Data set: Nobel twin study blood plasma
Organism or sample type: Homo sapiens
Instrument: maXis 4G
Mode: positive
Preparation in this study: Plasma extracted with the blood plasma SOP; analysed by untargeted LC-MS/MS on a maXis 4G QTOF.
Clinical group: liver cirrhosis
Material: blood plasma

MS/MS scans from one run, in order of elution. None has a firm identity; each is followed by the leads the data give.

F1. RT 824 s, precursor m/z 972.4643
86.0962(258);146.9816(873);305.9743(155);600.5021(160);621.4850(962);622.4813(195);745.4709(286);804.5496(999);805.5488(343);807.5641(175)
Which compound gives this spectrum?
Small ions: 86.0962 C5H12N+.

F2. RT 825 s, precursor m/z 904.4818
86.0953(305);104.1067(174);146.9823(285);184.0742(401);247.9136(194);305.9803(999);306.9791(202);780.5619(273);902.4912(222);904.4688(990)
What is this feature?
Small ions: 104.1067 C5H14NO+.

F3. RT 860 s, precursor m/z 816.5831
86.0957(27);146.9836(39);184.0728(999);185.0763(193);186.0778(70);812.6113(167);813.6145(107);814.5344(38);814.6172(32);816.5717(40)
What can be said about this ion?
Best ion formula, uncertain: C46H84NNaO7P+. This ion alone may not settle the call.
